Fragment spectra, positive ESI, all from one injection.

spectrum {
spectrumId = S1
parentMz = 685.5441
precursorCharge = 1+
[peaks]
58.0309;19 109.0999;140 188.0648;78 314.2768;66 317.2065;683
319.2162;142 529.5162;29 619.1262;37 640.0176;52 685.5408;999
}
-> Ion C45H74NaO3+, likely [M+Na]+ of C45H74O3; structure open. This scan alone may not settle the call. Estimated probability 0.76. Observed at 17.1 min. Energy setting: 20.

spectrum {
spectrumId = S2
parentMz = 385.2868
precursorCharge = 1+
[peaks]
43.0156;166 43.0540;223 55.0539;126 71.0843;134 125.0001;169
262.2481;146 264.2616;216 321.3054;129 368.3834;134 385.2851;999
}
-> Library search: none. No confident formula. Small ions: 71.0843 C5H11+, 55.0539 C4H7+, 43.0540 C3H7+. The spectrum may be mixed. Observed at 17.0 min. Energy setting: 20.

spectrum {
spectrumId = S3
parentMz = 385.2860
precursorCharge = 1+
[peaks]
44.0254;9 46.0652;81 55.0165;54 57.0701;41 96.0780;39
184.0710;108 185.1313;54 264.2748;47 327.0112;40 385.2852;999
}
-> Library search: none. No confident formula. Small ions: 57.0701 C4H9+, 55.0165 C3H3O+, 46.0652 C2H8N+. Observed at 17.1 min. Energy setting: 20.

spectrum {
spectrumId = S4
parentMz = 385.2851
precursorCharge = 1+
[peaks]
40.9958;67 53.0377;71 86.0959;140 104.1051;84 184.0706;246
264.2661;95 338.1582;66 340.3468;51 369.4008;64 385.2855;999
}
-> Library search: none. No confident formula. Small ions: 104.1051 C5H14NO+, 86.0959 C5H12N+. Commonly read as 104.1051 (choline), though other structures fit. The spectrum may be mixed. Observed at 17.0 min. Energy setting: 20.

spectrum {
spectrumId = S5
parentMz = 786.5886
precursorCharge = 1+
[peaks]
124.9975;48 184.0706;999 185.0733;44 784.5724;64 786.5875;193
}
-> Best ion formula, uncertain: C44H85NO8P+. This scan alone may not settle the call. Estimated probability 0.88. Observed at 17.0 min. Energy setting: 20.

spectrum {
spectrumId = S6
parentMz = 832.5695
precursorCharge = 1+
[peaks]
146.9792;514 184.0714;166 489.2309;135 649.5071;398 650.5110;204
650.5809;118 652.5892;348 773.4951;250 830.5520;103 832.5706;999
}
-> Best ion formula, uncertain: C48H83NO8P+. This scan alone may not settle the call. Estimated probability 0.69. Observed at 17.1 min. Energy setting: 20.

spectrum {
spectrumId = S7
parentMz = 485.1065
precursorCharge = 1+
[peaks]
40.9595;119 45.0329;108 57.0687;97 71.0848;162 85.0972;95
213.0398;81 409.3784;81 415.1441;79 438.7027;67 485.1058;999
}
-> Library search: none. No confident formula. Small ions: 71.0848 C5H11+, 57.0687 C4H9+, 45.0329 C2H5O+. Observed at 17.1 min. Energy setting: 20.

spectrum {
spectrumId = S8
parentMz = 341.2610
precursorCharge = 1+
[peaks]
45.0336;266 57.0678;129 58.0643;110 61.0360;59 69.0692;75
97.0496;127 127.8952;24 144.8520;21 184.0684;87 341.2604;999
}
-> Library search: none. No confident formula. Small ions: 69.0692 C5H9+, 58.0643 C3H8N+, 57.0678 C4H9+, 45.0336 C2H5O+. Observed at 17.1 min. Energy setting: 20.

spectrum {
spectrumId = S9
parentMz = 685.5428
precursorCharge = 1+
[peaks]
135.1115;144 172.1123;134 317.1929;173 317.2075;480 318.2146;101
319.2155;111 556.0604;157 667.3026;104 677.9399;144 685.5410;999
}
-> Best ion formula, uncertain: C45H74NaO3+. This scan alone may not settle the call. Observed at 17.0 min. Energy setting: 20.

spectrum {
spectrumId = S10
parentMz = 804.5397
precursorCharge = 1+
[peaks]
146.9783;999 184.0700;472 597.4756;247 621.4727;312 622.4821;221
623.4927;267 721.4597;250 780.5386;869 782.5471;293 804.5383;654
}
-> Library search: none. No confident formula. Observed at 17.0 min. Energy setting: 20.

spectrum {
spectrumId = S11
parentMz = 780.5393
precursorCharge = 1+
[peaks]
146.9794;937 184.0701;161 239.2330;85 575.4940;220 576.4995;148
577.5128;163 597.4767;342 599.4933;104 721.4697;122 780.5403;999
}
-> Peaks explained: 721.4697 C39H71NaO8P+, 239.2330 C16H31O+. The ion is C42H80NNaO8P+. Estimated probability 0.97. Observed at 17.0 min. Energy setting: 20.

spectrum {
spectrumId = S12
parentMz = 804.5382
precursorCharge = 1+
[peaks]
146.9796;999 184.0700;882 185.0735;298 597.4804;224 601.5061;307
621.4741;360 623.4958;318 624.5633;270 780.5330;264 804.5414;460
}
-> The ion is C46H79NO8P+. This scan alone may not settle the call. Estimated probability 0.94. Observed at 17.0 min. Energy setting: 20.

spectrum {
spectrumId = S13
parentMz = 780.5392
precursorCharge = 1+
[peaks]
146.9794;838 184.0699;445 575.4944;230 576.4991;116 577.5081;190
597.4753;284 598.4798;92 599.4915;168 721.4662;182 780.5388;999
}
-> The ion is C42H80NNaO8P+. This scan alone may not settle the call. Estimated probability 0.95. Observed at 17.0 min. Energy setting: 20.

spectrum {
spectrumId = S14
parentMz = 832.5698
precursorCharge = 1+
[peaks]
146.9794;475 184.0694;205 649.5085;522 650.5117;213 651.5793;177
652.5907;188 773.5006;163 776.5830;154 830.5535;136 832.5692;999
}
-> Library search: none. No confident formula. Precursor loses C3H9N to 773.5006. Observed at 17.1 min. Energy setting: 20.

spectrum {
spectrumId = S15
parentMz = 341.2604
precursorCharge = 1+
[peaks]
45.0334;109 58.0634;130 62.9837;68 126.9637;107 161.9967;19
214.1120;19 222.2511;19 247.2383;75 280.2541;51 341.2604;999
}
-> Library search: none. No confident formula. Small ions: 58.0634 C3H8N+, 45.0334 C2H5O+. Observed at 17.1 min. Energy setting: 20.

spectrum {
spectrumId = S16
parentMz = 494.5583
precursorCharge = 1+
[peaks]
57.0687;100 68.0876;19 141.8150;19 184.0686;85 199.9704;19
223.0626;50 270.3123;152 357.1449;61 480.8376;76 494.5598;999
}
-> Best ion formula, uncertain: C34H72N+. This scan alone may not settle the call. Observed at 17.1 min. Energy setting: 20.

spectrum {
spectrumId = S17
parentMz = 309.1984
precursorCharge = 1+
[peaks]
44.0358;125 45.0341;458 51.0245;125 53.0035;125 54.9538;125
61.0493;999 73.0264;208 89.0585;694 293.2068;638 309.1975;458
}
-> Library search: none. No confident formula. Small ions: 89.0585 C4H9O2+, 73.0264 C3H5O2+, 51.0245 C4H3+, 45.0341 C2H5O+. Commonly read as 89.0585 (polyethylene glycol unit), though other structures fit. Observed at 17.0 min. Energy setting: 20.

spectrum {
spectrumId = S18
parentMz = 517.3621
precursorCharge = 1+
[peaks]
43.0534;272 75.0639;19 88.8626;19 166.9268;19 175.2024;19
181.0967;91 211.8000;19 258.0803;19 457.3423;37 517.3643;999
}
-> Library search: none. No confident formula. Precursor loses C2H4O2 to 457.3423. Small ions: 43.0534 C3H7+. Observed at 17.1 min. Energy setting: 20.

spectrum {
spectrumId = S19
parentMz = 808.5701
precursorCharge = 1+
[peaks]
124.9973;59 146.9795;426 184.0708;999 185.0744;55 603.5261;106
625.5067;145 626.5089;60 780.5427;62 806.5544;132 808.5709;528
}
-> A weak lead: PC 38:6, C46H80NO8P, [M+H]+. The selected precursor is its M+2 isotope peak. Estimated probability 0.61. Observed at 17.0 min. Energy setting: 20.

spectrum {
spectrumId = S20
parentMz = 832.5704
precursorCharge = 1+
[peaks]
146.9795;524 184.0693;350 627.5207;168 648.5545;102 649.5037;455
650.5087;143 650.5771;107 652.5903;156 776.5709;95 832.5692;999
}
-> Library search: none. No confident formula. Observed at 17.1 min. Energy setting: 20.

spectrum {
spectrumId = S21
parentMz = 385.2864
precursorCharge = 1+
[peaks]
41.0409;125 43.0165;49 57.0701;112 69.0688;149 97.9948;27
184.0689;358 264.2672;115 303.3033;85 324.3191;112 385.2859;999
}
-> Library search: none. No confident formula. Small ions: 69.0688 C5H9+, 57.0701 C4H9+, 43.0165 C2H3O+. Observed at 17.0 min. Energy setting: 20.

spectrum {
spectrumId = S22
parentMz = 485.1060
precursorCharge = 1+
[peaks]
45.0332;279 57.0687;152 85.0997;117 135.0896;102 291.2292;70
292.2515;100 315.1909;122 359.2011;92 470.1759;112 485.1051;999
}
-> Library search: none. No confident formula. Small ions: 85.0997 C6H13+, 57.0687 C4H9+, 45.0332 C2H5O+. Observed at 17.1 min. Energy setting: 20.

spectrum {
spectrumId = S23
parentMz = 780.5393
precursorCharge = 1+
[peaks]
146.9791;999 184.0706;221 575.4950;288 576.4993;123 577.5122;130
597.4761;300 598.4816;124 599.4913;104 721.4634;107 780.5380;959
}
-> The ion is C42H80NNaO8P+. Likely class: Glycerophospholipids. Estimated probability 0.97. Observed at 17.0 min. Energy setting: 20.

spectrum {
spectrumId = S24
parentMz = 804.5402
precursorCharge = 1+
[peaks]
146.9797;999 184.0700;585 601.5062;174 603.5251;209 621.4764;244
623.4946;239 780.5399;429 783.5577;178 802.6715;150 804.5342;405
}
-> The ion is C46H79NO8P+. This scan alone may not settle the call. Observed at 17.1 min. Energy setting: 20.

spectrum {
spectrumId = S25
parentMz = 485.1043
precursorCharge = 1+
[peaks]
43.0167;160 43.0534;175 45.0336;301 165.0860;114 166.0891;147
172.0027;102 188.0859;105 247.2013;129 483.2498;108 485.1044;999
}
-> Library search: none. No confident formula. Small ions: 45.0336 C2H5O+, 43.0534 C3H7+, 43.0167 C2H3O+. The spectrum may be mixed. Observed at 17.0 min. Energy setting: 20.

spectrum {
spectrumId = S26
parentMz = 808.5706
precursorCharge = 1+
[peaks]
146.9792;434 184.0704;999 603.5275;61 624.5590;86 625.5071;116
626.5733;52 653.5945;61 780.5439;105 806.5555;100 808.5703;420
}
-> A weak lead: PC 38:6, C46H80NO8P, [M+H]+. The selected precursor is its M+2 isotope peak. Estimated probability 0.52. Observed at 17.0 min. Energy setting: 20.

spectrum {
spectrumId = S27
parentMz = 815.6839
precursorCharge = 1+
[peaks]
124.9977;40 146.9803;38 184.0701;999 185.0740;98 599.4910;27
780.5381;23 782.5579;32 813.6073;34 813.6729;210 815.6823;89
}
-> Best ion formula, uncertain: C47H94N2O6P+. The selected precursor is its M+2 isotope peak. Observed at 16.9 min. Energy setting: 20.

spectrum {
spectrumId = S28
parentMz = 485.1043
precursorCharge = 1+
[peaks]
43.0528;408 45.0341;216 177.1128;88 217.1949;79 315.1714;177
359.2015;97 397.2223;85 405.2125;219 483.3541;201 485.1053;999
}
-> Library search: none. No confident formula. Small ions: 45.0341 C2H5O+, 43.0528 C3H7+. Observed at 17.0 min. Energy setting: 20.

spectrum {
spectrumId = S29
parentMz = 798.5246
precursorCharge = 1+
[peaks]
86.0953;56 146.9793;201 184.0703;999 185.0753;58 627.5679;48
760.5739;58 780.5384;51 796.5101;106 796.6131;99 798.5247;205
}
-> A weak lead: PS 37:4, C43H76NO10P, [M+H]+. This spectrum alone may not be enough to confirm it. Estimated probability 0.52. Observed at 17.0 min. Energy setting: 20.

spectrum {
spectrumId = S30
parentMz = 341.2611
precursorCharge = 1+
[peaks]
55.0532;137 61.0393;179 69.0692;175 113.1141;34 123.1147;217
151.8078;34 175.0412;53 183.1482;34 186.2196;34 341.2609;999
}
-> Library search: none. Tentative formulas, best first: C19H37N2OS+ 0.52. If right, neutral C19H36N2OS, [M+H]+. Assuming C19H37N2OS+: peaks explained: 123.1147 C9H15+, 69.0692 C5H9+, 55.0532 C4H7+. Observed at 17.0 min. Energy setting: 20.

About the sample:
Sample origin: Homo sapiens
MS platform: Bruker TIMS tof MS
Preparation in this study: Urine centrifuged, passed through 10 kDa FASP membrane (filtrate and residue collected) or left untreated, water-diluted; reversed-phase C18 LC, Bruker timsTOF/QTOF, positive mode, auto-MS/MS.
Extract: untreated raw urine
Material: urine
This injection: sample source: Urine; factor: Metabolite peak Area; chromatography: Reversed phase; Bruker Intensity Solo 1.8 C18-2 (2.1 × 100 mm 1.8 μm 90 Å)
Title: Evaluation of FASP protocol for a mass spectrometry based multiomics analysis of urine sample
